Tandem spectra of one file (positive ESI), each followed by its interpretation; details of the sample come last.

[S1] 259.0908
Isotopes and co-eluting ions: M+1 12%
• 44.0488,10 <C2H6N+>
• 45.0334,8 <C2H5O+>
• 54.0332,15 <C3H4N+>
• 55.0171,22 <C3H3O+>
• 56.0493,11 <C3H6N+>
• 57.0335,20 <C3H5O+>
• 81.0442,92 <C4H5N2+>
• 127.0492,100 <C5H7N2O2+>
• 128.0530,8
• 132.0643,9 <C5H10NO3+>
Call: Likely formula C10H14N2O6 ([M+H]+, ion C10H15N2O6+). Class: Pyrimidine nucleosides. (p = 0.88). Retention time: 87 s. CE 20.
Ranked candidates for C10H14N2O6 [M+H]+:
  Imidazoleacetic acid riboside, O=C(O)Cc1cn(C2OC(CO)C(O)C2O)cn1: 0.12
  O=C(O)Cc1cncn1C1OC(CO)C(O)C1O: 0.03
  not listed: 0.85

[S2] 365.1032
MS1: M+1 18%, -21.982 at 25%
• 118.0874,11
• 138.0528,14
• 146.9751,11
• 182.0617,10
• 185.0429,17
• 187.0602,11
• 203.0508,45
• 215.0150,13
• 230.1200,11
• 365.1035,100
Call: Precursor loses C6H12O6 to 185.0429. Tentative formulas, best first: C13H18N4NaO7+, score 0.19. Retention time: 87 s. CE 20.

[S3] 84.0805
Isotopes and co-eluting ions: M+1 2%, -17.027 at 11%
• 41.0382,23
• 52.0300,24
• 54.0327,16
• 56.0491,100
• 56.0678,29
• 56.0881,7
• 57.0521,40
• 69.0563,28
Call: Precursor loses C2H4 to 56.0491. Fragments with one fitting formula: 56.0491 C3H6N+, 41.0382 C3H5+. Retention time: 88 s. CE 20.

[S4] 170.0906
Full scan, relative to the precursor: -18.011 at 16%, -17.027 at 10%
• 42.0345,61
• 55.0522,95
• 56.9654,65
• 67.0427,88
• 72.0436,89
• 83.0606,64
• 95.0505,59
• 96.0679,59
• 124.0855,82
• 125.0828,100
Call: Likely formula C7H11N3O2 ([M+H]+, ion C7H12N3O2+). Retention time: 88 s. CE 20.

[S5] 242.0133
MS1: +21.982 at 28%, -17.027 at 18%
• 44.0484,21 <C2H6N+>
• 44.9790,90 <CHS+>
• 46.9947,15 <CH3S+>
• 55.0174,21 <C3H3O+>
• 56.0500,17 <C3H6N+>
• 73.0291,19
• 74.0056,100 <C2H4NS+>
• 78.9654,37
• 120.0104,32 <C3H6NO2S+>
• 132.0647,31 <C5H10NO3+>
Call: [M+H]+ of C6H11NO5S2; best candidate, uncertain: 3-Mercaptolactate-cysteine disulfide, NC(CSSCC(O)C(=O)O)C(=O)O. (p = 0.51). Retention time: 88 s. CE 20.
Ranked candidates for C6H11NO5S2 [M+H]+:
  3-Mercaptolactate-cysteine disulfide, NC(CSSCC(O)C(=O)O)C(=O)O: 0.51
  not listed: 0.49

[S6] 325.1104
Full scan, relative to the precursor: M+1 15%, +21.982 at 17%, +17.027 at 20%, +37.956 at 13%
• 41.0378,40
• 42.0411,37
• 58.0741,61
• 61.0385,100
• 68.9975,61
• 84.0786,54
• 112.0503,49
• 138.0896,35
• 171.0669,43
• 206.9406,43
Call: Ion formula probably C12H21O10+. This scan alone may not settle the call. Much of the strong signal is not assigned to this ion. Retention time: 88 s. CE 20.

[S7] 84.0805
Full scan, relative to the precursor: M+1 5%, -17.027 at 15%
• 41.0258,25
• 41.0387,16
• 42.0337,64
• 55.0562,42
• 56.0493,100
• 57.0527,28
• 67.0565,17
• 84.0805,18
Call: Precursor loses C2H4 to 56.0493, C3H6 to 42.0337. Fragments with one fitting formula: 56.0493 C3H6N+, 42.0337 C2H4N+, 41.0387 C3H5+. Retention time: 89 s. CE 20.

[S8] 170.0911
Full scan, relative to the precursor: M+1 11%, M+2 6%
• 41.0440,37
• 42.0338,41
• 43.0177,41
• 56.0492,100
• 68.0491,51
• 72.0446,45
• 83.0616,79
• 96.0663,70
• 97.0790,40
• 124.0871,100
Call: Likely formula C7H11N3O2 ([M+H]+, ion C7H12N3O2+). Retention time: 89 s. CE 20.

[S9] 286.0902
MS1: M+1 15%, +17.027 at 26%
• 43.0170,11 <C2H3O+>
• 43.0530,17 <C3H7+>
• 45.0327,17 <C2H5O+>
• 55.0540,9 <C4H7+>
• 67.0400,9
• 76.0010,8
• 110.0593,100 <C6H8NO+>
• 111.0657,18
• 144.1019,15
• 226.1539,9
Call: Ion formula probably C12H16NO7+. This scan alone may not settle the call. (p = 0.80). Retention time: 89 s. CE 20.
Ranked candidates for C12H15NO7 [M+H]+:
  Nc1ccc(OC2OC(C(=O)O)C(O)C(O)C2O)cc1: 0.15
  Nc1ccccc1OC1OC(C(=O)O)C(O)C(O)C1O: 0.09
  6-(3-aminophenoxy)-3,4,5-trihydroxyoxane-2-carboxylic acid, Nc1cccc(OC2OC(C(=O)O)C(O)C(O)C2O)c1: 0.04
  not listed: 0.72

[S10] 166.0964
• 42.0335,54 <C2H4N+>
• 43.0175,20 <C2H3O+>
• 56.0483,52 <C3H6N+>
• 70.0710,45
• 83.0597,100 <C4H7N2+>
• 97.0761,49 <C5H9N2+>
• 117.0121,9
• 122.0015,9
• 124.0849,86
Call: Ion formula probably C8H12N3O+. This scan alone may not settle the call. (p = 0.83). Retention time: 89 s. CE 20.

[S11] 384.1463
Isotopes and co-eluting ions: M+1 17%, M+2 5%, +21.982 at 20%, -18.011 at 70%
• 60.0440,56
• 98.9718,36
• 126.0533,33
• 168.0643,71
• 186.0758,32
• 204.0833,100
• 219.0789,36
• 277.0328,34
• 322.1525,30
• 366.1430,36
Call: Ion formula probably C14H26NO11+. Retention time: 89 s. CE 20.

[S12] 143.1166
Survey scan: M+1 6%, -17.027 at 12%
• 46.0293,50 <CH4NO+>
• 56.0497,52 <C3H6N+>
• 57.0691,49 <C4H9+>
• 58.0642,71 <C3H8N+>
• 68.0489,67 <C4H6N+>
• 81.0688,43 <C6H9+>
• 84.0406,46
• 84.0801,100 <C5H10N+>
• 126.0906,50 <C7H12NO+>
• 143.1182,64 <C7H15N2O+ precursor>
Call: Ion formula probably C7H15N2O+. (p = 0.88). Retention time: 90 s. CE 20.

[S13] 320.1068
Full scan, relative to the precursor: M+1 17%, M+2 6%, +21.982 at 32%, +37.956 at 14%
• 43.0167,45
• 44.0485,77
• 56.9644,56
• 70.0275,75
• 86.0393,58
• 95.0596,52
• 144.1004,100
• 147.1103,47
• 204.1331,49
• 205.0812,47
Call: Fragments with one fitting formula: 95.0596 C5H7N2+. Retention time: 90 s. CE 20.

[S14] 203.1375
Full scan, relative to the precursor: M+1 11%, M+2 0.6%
• 43.0173,47 <C2H3O+>
• 44.0494,34 <C2H6N+>
• 60.0441,35 <C2H6NO+>
• 70.0654,21 <C4H8N+>
• 84.0796,100 <C5H10N+>
• 98.0962,45 <C6H12N+>
• 130.0852,27 <C6H12NO2+>
• 143.1151,23
• 161.1280,24 <C7H17N2O2+>
• 203.1364,24 <C9H19N2O3+ precursor>
Call: Ion formula probably C9H19N2O3+. (p = 0.81). Retention time: 90 s. CE 20.
Ranked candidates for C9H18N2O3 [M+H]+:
  N2-acetyl,N6-methyllysine, CNCCCCC(NC(C)=O)C(=O)O: 0.38
  N(alpha)-acetyl-lysine methyl ester, COC(=O)C(CCCCN)NC(C)=O: 0.09
  not listed: 0.53

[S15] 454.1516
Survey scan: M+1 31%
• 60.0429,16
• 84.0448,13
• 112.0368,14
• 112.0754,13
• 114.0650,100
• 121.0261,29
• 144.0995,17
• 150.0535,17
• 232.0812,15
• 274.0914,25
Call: Ion formula probably C17H28NO13+. This scan alone may not settle the call. Retention time: 90 s. CE 20.

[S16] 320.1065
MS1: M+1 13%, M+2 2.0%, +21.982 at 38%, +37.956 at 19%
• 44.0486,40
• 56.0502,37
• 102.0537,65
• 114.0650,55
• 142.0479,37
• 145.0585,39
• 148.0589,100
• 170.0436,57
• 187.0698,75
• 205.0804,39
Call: Fragments with one fitting formula: 170.0436 C7H8NO4+, 114.0650 C4H8N3O+, 102.0537 C4H8NO2+. Tentative formulas, best first: C11H18N3O8+, score 0.43. Retention time: 90 s. CE 20.

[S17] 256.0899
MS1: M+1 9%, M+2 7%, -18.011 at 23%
• 42.0328,26 <C2H4N+>
• 45.0345,30
• 55.0162,28
• 55.0197,27
• 58.0635,27
• 61.0386,25
• 72.0139,28
• 110.0714,100
• 130.0849,31 <C6H12NO2+>
• 156.0767,31
Call: Ion formula C10H14N3O5+; adduct and structure open. This scan alone may not settle the call. (p = 0.91). Retention time: 91 s. CE 20.

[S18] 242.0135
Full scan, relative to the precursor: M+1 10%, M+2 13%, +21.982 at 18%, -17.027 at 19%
• 44.9787,100 <CHS+>
• 46.9944,48 <CH3S+>
• 47.9906,31
• 60.0805,14 <C3H10N+>
• 73.0299,18
• 74.0054,49 <C2H4NS+>
• 78.9664,40 <CH3S2+>
• 81.0495,14
• 120.0100,23 <C3H6NO2S+>
• 152.9661,24 <C3H5O3S2+>
Call: Likely formula C6H11NO5S2 ([M+H]+, ion C6H12NO5S2+). Class: Carboxylic acids and derivatives. This scan alone may not settle the call. (p = 0.89). Retention time: 91 s. CE 20.
Ranked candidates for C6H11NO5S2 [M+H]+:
  3-Mercaptolactate-cysteine disulfide, NC(CSSCC(O)C(=O)O)C(=O)O: 0.27
  not listed: 0.73

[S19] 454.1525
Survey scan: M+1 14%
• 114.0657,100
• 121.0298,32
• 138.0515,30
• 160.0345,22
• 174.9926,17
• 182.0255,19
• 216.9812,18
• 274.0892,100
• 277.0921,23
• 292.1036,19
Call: Ion formula probably C17H28NO13+. This scan alone may not settle the call. Retention time: 91 s. CE 20.

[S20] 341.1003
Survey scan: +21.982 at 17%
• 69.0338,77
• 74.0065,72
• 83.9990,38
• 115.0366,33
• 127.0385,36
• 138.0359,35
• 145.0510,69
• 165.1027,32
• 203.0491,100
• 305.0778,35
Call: Fragments with one fitting formula: 127.0385 C6H7O3+. Retention time: 91 s. CE 20.

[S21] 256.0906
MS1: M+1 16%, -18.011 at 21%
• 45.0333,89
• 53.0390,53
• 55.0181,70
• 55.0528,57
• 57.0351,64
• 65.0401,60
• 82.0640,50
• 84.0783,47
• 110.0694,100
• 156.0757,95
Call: Ion formula C10H14N3O5+; adduct and structure open. This scan alone may not settle the call. Retention time: 91 s. CE 20.

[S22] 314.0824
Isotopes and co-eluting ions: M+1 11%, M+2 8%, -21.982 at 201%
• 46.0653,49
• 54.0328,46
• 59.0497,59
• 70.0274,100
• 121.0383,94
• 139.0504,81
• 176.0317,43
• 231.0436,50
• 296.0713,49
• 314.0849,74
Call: Fragments with one fitting formula: 46.0653 C2H8N+. Retention time: 92 s. CE 20.

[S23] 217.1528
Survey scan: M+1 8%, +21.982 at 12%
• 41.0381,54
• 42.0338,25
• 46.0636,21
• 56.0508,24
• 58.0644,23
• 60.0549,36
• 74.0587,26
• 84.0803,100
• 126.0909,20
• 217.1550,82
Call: Precursor loses C3H9NO2 to 126.0909. Fragments with one fitting formula: 126.0909 C7H12NO+, 84.0803 C5H10N+, 58.0644 C3H8N+, 42.0338 C2H4N+, 41.0381 C3H5+. Often a marker: 84.0803 (lysine or pipecolate immonium); isomers are possible. Retention time: 92 s. CE 20.

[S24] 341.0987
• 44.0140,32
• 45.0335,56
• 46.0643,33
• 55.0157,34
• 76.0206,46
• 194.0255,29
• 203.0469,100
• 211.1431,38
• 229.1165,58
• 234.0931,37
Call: Fragments with one fitting formula: 46.0643 C2H8N+, 45.0335 C2H5O+. Retention time: 92 s. CE 20.

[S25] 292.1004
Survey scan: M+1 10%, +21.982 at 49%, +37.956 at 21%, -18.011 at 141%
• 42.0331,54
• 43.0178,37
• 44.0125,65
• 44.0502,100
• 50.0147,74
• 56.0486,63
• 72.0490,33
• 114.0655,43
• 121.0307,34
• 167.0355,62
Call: Ion formula probably C11H18NO8+. This scan alone may not settle the call. Retention time: 92 s. CE 20.

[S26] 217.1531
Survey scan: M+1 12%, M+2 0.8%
• 41.0357,29
• 43.0181,35 <C2H3O+>
• 46.0653,37 <C2H8N+>
• 56.0495,93 <C3H6N+>
• 58.0651,67 <C3H8N+>
• 67.0549,63
• 69.0697,37 <C5H9+>
• 84.0798,76 <C5H10N+>
• 175.1433,47 <C8H19N2O2+>
• 217.1536,100 <C10H21N2O3+ precursor>
Call: Ion formula probably C10H21N2O3+. (p = 0.79). Retention time: 92 s. CE 20.
Ranked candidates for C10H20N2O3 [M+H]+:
  N2-acetyl,N6,N6-dimethyllysine, CC(=O)NC(CCCCN(C)C)C(=O)O: 0.05
  CC(=O)CN(C)CCCCC(N)C(=O)O (in silico): 0.05
  not listed: 0.90

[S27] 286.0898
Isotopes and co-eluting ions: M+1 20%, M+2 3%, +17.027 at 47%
• 43.0175,23 <C2H3O+>
• 44.0484,14 <C2H6N+>
• 52.0288,11
• 60.0540,10
• 109.0505,18 <C6H7NO+•>
• 110.0598,100 <C6H8NO+>
• 111.0625,9
• 114.0660,9
• 144.1007,10
• 174.0875,10
Call: Ion formula probably C12H16NO7+. This scan alone may not settle the call. (p = 0.84). Retention time: 92 s. CE 20.
Ranked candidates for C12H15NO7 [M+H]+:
  Nc1ccc(OC2OC(C(=O)O)C(O)C(O)C2O)cc1: 0.15
  Nc1ccccc1OC1OC(C(=O)O)C(O)C(O)C1O: 0.07
  not listed: 0.78

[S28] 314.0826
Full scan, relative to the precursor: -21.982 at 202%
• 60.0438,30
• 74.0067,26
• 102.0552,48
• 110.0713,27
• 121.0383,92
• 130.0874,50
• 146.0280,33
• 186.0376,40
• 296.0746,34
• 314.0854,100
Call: Fragments with one fitting formula: 121.0383 C6H5N2O+, 60.0438 C2H6NO+. Retention time: 92 s. CE 20.

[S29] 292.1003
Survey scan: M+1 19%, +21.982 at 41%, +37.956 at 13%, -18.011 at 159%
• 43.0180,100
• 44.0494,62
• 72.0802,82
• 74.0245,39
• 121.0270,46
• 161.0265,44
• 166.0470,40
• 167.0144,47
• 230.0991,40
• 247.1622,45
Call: Ion formula probably C11H18NO8+. Another ion of the same compound would help confirm this. Retention time: 93 s. CE 20.

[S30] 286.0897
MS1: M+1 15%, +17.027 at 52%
• 45.0325,31 <C2H5O+>
• 53.0379,12 <C4H5+>
• 58.0640,22 <C3H8N+>
• 110.0379,17
• 110.0592,100 <C6H8NO+>
• 111.0641,14
• 114.0656,18
• 143.1164,28
• 144.1006,20
• 189.0826,17
Call: Ion formula probably C12H16NO7+. This scan alone may not settle the call. (p = 0.84). Retention time: 93 s. CE 20.
Ranked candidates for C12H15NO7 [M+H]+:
  Nc1ccc(OC2OC(C(=O)O)C(O)C(O)C2O)cc1: 0.15
  Nc1ccccc1OC1OC(C(=O)O)C(O)C(O)C1O: 0.07
  not listed: 0.78

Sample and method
Organism or sample type: Homo sapiens
Acquired on: Bruker TIMS tof MS
Preparation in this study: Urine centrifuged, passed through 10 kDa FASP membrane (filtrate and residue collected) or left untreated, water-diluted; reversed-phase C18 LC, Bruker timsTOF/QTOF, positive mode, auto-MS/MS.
Extract: FASP residue (concentrate)
Material: urine
Run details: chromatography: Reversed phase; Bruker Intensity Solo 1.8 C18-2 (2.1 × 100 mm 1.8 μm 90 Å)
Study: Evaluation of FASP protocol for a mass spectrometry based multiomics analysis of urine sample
